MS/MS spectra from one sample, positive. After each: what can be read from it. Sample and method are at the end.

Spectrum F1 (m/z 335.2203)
mass=255.0650;height=999
mass=69.0699;height=683 <C5H9+>
mass=67.0542;height=653 <C5H7+>
mass=105.0699;height=540 <C8H9+>
mass=81.0699;height=519 <C6H9+>
mass=93.0697;height=498 <C7H9+>
mass=317.2090;height=468
mass=55.0180;height=461 <C3H3O+>
mass=79.0541;height=431 <C6H7+>
mass=119.0853;height=421 <C9H11+>
mass=299.2005;height=407 <C20H27O2+ (loss of 2 H2O)>
mass=95.0851;height=391 <C7H11+>
mass=117.0697;height=381 <C9H9+>
mass=139.1113;height=356 <C9H15O+ (loss of C11H16O3)>
Annotation: The ion is C20H31O4+. Estimated probability 1.00. RT 325 s.
Possible structures for C20H32O5 [M+H-H2O]+ (probability): PGI2, CCCCCC(O)C=CC1C(O)CC2OC(=CCCCC(=O)O)CC21 0.17 | CCCCCC(O)C=CC1C(O)CC2COC(=CCCCC(=O)O)C21 0.17 | other 0.66

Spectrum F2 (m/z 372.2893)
mass=354.2807;height=999
mass=337.2513;height=670 <C24H33O+ (loss of H2O + NH3)>
mass=159.1167;height=344 <C12H15+>
mass=100.0756;height=318 <C5H10NO+>
mass=209.1322;height=297
mass=95.0855;height=267 <C7H11+>
mass=319.2411;height=258 <C24H31+ (loss of 2 H2O + NH3)>
mass=145.1013;height=246 <C11H13+>
mass=119.0855;height=230 <C9H11+>
mass=81.0699;height=225 <C6H9+>
mass=93.0700;height=217 <C7H9+>
mass=183.1167;height=217 <C14H15+ (loss of C10H23NO2)>
mass=105.0698;height=211 <C8H9+>
mass=199.1479;height=210 <C15H19+ (loss of C9H19NO2)>
Annotation: The ion is C24H38NO2+. Estimated probability 0.99. RT 344 s.

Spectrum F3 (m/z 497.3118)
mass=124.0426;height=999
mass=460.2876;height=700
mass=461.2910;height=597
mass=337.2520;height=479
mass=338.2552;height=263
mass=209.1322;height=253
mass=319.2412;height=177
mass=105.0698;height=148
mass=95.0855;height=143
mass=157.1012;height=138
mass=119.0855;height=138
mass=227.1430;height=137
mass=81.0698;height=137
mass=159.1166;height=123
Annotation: Likely formula C27H47NO6S ([M+H-H2O]+, ion C27H46NO5S+). Likely class: Steroids and steroid derivatives. The selected precursor is its M+1 isotope peak. Estimated probability 0.80. RT 347 s.

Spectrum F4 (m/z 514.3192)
mass=126.0219;height=999 <C2H8NO3S+>
mass=496.2717;height=281
mass=478.2554;height=274
mass=124.0426;height=214 <C3H10NO2S+>
mass=335.2361;height=179 <C24H31O+ (loss of C3H17NO5S)>
mass=353.2466;height=152 <C24H33O2+ (loss of C3H15NO4S)>
mass=159.1166;height=109 <C12H15+>
mass=105.0698;height=109 <C8H9+>
mass=157.1012;height=92 <C12H13+>
mass=95.0854;height=91 <C7H11+>
mass=93.0699;height=83 <C7H9+>
mass=81.0698;height=82 <C6H9+>
mass=108.0114;height=81 <C2H6NO2S+>
mass=460.2484;height=78
Annotation: Best ion formula, uncertain: C27H48NO6S+. Likely class: Steroids and steroid derivatives. Estimated probability 0.69. RT 321 s.
Possible structures for C27H47NO6S [M+H]+ (probability): CC(CCC(=O)NCCS(=O)(=O)O)C1CCC2C3C(CCC12C)C1(C)CCC(O)CC1CC3(C)O 0.25 | CC(CCC(=O)NCCS(=O)(=O)O)C1CCC2C3CCC4CC(O)CC(C)C4(C)C3CC(O)C12C 0.06 | CC(CCC(=O)NCCS(=O)(=O)O)C1CCC2C3C(O)C(C)C4CC(O)CCC4(C)C3CCC12C 0.06 | CC(CCC(=O)NCCS(=O)(=O)O)C1CCC2C3C(O)CC4(C)CC(O)CCC4(C)C3CCC12C 0.04 | other 0.59

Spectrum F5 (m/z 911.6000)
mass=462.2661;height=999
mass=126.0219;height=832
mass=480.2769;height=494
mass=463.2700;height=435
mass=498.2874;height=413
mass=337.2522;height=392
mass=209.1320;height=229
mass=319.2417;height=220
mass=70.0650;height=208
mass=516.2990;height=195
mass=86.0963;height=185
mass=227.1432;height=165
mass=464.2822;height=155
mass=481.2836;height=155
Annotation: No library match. No confident formula. By mass alone: 86.0963 C5H12N+, 70.0650 C4H8N+. Often a marker: 86.0963 (leucine or isoleucine immonium), 70.0650 (proline immonium); isomers are possible. RT 345 s.

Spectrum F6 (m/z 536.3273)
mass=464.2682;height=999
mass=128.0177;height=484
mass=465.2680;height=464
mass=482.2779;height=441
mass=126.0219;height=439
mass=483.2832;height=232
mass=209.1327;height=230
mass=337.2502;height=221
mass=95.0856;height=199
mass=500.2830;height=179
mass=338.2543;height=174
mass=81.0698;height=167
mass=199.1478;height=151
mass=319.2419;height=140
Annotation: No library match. No confident formula. By mass alone: 95.0856 C7H11+, 81.0698 C6H9+. RT 349 s.

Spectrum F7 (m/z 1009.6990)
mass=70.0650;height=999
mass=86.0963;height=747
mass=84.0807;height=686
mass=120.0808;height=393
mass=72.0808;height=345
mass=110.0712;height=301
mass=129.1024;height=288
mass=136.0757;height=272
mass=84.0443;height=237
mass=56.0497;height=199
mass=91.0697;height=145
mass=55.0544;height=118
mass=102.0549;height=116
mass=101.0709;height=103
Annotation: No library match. No confident formula. By mass alone: 136.0757 C8H10NO+, 129.1024 C6H13N2O+, 120.0808 C8H10N+, 110.0712 C5H8N3+, 102.0549 C4H8NO2+, 101.0709 C4H9N2O+, 86.0963 C5H12N+, 84.0807 C5H10N+, 84.0443 C4H6NO+, 72.0808 C4H10N+, 70.0650 C4H8N+, 56.0497 C3H6N+, 55.0544 C4H7+. Often a marker: 136.0757 (tyrosine immonium), 120.0808 (phenylalanine immonium), 110.0712 (histidine immonium); isomers are possible. RT 326 s.

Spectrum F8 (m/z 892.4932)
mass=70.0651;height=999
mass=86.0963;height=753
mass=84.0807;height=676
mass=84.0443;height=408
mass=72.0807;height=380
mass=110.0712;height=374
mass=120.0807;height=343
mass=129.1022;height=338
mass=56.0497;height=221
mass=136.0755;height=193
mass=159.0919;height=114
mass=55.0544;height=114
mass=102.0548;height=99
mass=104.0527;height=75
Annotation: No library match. No confident formula. By mass alone: 159.0919 C10H11N2+, 136.0755 C8H10NO+, 129.1022 C6H13N2O+, 120.0807 C8H10N+, 110.0712 C5H8N3+, 102.0548 C4H8NO2+, 86.0963 C5H12N+, 84.0807 C5H10N+, 84.0443 C4H6NO+, 72.0807 C4H10N+, 70.0651 C4H8N+, 56.0497 C3H6N+, 55.0544 C4H7+. Often a marker: 136.0755 (tyrosine immonium), 120.0807 (phenylalanine immonium), 110.0712 (histidine immonium); isomers are possible. RT 319 s.

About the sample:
Source: Mus musculus
Acquired on: Q Exactive
This injection: extract: 70% methanol; material: ileum
Project: BAAT knockout mouse metabolome
MassIVE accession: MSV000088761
